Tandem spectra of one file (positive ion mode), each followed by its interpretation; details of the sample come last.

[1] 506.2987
120.0797|999(C8H10N+) 506.2976|959(precursor) 279.1704|696(C15H23N2O3+) 228.1342|683(C10H18N3O3+) 86.0937|590 375.2002|506(C19H27N4O4+) 183.1113|235(C9H15N2O2+) 330.1825|217(C23H24NO+) 234.1222|209(C12H16N3O2+) 262.1154|177 200.1371|175 211.1086|154(C13H13N3+•) 201.1207|134 187.1048|109 136.0741|107(C6H8N4+•) 110.0706|105(C5H8N3+) 405.7281|105 199.1097|101(C12H13N3+•) 488.2821|101(C25H38N5O5+) 229.1558|100(C14H19N3+•) 233.1643|99(C14H21N2O+) 359.1631|99 121.0805|97 229.1008|97(C18H13+) 277.1292|94(C13H17N4O3+) 393.2123|87(C19H29N4O5+) 489.2732|86 159.0916|85(C10H11N2+) 486.7453|85 235.1225|82(C16H15N2+) 132.0798|78(C9H10N+) 129.0987|74 503.7694|74 219.1467|71 175.0890|69 503.2195|69
Call: Best ion formula, uncertain: C25H40N5O6+. Likely class: Polypeptides. Retention 218 s.
Ranked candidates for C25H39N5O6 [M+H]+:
- CC(C)CC(N)C(=O)NCC(=O)NCC(=O)NC(Cc1ccccc1)C(=O)NC(CC(C)C)C(=O)O: 14%
- something else: 86%

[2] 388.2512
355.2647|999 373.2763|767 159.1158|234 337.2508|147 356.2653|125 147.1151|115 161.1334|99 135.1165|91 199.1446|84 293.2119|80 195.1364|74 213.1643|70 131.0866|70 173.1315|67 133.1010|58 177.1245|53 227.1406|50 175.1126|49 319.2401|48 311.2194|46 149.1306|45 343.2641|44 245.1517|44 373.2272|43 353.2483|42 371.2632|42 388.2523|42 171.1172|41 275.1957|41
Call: By mass alone: 173.1315 C13H17+, 159.1158 C12H15+, 135.1165 C10H15+, 133.1010 C10H13+. Retention 305 s.

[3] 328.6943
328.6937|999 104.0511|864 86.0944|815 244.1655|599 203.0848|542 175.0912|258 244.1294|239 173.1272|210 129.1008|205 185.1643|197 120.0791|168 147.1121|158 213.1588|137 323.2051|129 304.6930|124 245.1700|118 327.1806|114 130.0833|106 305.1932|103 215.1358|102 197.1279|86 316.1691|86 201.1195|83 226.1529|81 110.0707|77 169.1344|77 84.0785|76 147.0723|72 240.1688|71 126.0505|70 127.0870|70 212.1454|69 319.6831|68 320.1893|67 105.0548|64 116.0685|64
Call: By mass alone: 110.0707 C5H8N3+. Retention 164 s.

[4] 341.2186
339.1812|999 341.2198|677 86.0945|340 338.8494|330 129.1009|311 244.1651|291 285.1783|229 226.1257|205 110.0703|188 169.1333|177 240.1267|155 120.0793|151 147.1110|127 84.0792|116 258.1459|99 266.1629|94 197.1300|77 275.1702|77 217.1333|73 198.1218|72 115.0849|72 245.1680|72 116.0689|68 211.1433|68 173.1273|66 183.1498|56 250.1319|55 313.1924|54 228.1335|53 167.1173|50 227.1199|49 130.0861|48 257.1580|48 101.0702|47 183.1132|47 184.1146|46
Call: By mass alone: 169.1333 C9H17N2O+, 167.1173 C9H15N2O+, 110.0703 C5H8N3+. Retention 129 s.

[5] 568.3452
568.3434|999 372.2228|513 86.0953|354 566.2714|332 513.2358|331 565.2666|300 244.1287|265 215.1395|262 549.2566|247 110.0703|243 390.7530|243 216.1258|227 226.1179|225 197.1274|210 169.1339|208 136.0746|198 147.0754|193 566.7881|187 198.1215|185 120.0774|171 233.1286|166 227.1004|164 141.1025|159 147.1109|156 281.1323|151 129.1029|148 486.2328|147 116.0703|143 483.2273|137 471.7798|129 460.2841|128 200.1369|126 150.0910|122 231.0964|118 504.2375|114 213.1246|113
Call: By mass alone: 150.0910 C9H12NO+, 147.0754 C5H11N2O3+, 141.1025 C7H13N2O+, 116.0703 C5H10NO2+, 110.0703 C5H8N3+, 86.0953 C5H12N+. Retention 145 s.

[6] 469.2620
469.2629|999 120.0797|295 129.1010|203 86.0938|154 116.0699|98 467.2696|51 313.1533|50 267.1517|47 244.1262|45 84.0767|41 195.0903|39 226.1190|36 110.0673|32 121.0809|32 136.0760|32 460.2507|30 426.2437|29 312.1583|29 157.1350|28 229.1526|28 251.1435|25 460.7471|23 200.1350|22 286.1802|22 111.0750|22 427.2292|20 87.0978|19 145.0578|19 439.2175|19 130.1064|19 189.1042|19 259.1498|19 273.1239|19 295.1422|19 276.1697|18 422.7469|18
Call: By mass alone: 136.0760 C8H10NO+, 120.0797 C8H10N+, 116.0699 C5H10NO2+. Retention 218 s.

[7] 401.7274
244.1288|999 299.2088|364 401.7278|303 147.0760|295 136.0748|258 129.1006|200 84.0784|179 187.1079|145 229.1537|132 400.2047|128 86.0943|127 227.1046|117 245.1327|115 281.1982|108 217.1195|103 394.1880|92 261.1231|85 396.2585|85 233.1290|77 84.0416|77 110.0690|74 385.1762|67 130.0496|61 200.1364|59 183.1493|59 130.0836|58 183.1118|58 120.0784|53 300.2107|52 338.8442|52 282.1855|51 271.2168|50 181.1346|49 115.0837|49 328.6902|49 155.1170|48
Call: By mass alone: 147.0760 C5H11N2O3+, 130.0496 C5H8NO3+. Retention 128 s.

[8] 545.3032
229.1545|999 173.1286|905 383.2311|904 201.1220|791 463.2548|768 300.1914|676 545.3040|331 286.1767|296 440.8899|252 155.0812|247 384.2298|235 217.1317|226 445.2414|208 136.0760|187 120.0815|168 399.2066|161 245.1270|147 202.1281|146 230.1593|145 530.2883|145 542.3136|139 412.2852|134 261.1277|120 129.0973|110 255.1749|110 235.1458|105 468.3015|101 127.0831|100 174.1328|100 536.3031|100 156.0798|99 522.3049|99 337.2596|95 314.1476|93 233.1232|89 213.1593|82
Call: By mass alone: 156.0798 C11H10N+, 136.0760 C8H10NO+. Retention 266 s.

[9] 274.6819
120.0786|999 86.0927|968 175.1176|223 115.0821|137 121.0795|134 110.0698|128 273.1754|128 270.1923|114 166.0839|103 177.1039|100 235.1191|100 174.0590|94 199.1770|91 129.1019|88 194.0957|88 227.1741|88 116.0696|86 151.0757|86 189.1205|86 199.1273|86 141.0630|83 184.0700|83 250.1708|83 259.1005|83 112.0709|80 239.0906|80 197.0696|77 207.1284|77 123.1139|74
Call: No annotation. Retention 179 s.

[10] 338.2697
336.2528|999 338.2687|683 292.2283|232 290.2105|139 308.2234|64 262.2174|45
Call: Best ion formula, uncertain: C20H36NO3+. Retention 326 s.

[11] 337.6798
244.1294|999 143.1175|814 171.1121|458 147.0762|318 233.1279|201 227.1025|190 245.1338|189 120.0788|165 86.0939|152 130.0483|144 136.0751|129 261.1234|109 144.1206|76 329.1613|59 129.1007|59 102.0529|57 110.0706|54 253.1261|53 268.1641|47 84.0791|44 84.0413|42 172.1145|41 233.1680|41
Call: By mass alone: 110.0706 C5H8N3+. Retention 146 s.

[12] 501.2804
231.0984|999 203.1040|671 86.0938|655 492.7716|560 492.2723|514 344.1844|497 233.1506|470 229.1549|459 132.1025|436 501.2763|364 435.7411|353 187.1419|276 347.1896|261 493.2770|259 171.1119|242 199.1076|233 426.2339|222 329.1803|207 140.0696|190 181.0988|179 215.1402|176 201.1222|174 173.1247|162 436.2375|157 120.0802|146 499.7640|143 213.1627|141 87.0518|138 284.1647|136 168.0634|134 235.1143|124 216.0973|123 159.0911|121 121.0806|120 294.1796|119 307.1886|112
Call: By mass alone: 159.0911 C10H11N2+, 120.0802 C8H10N+. Retention 211 s.

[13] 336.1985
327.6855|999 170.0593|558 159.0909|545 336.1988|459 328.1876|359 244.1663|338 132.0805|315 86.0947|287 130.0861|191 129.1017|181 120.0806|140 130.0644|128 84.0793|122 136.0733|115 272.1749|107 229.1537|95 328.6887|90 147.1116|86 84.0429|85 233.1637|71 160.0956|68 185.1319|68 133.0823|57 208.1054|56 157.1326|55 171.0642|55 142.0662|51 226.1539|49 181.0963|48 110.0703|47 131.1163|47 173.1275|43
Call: By mass alone: 147.1116 C6H15N2O2+, 132.0805 C9H10N+, 130.0861 C6H12NO2+, 130.0644 C9H8N+, 120.0806 C8H10N+. Retention 138 s.

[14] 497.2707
230.1134|999(C9H16N3O4+) 497.2711|912(precursor) 155.0802|246(C7H11N2O2+) 454.7350|166 127.0857|94(C6H11N2O+) 455.2379|94 231.1174|88 213.0873|71(C10H9N6+) 188.0909|61(C8H14NO4+) 469.7397|59 478.7515|58 133.0588|54 221.1301|47 343.1950|47(C15H27N4O5+) 86.0951|45(C5H12N+) 479.2480|44
Call: [M+H]+ of C22H36N6O7; a weak lead is CCC(C)C(NC(=O)C1CCCN1C(=O)CN)C(=O)N1CCCC1C(=O)NC(CC(N)=O)C(=O)O or something close to it. Likely class: Polypeptides. Retention 131 s.
Ranked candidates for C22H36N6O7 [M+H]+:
- CCC(C)C(NC(=O)C1CCCN1C(=O)CN)C(=O)N1CCCC1C(=O)NC(CC(N)=O)C(=O)O: 30%
- CC(C)CC(NC(=O)C1CCCN1C(=O)CN)C(=O)N1CCCC1C(=O)NC(CC(N)=O)C(=O)O (in silico): 10%
- something else: 60%

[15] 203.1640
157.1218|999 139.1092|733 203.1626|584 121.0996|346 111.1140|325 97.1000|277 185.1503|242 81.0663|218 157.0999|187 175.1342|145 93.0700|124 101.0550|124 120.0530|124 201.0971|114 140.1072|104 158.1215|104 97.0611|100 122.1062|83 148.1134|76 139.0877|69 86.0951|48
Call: Likely formula C11H22O3 ([M+H]+, ion C11H23O3+). Retention 316 s.

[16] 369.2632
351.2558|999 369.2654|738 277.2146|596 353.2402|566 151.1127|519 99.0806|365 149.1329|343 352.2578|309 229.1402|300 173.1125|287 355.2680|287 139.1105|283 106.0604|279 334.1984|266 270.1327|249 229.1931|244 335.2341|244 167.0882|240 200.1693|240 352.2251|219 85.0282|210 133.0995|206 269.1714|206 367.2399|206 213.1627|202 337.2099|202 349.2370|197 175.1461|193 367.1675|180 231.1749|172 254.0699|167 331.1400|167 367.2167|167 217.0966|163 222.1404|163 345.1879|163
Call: Best ion formula, uncertain: C21H37O5+. Retention 368 s.

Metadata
Organism: Mus musculus
Mass spectrometer: maXis
Preparation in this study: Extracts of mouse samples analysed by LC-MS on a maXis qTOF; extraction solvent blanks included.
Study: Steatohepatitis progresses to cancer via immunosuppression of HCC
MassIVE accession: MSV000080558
